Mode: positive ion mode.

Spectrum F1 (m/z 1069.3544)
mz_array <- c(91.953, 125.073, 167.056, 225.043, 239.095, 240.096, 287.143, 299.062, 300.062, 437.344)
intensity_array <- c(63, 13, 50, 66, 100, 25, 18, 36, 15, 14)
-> Reads as siloxane background ion. Confidence 0.95. tR 18.3 min. Energy setting: 27.5.

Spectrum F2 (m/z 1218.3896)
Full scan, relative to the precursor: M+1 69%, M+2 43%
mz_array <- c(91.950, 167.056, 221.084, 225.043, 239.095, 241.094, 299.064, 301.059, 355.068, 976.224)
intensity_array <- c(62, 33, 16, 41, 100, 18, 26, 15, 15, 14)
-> Reads as siloxane background ion. Confidence 0.95. tR 19.1 min. Energy setting: 27.5.

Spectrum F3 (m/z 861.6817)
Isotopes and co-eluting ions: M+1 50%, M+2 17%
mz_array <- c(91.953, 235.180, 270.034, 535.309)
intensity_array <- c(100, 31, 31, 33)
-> Best ion formula, uncertain: C54H94NaO6+. This ion alone may not settle the call. Much of the strong signal is not assigned to this ion. tR 19.3 min. Energy setting: 27.5.

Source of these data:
Acquired on: Thermo Q Exactive Orbitrap
Sample: run type: blank
Dataset: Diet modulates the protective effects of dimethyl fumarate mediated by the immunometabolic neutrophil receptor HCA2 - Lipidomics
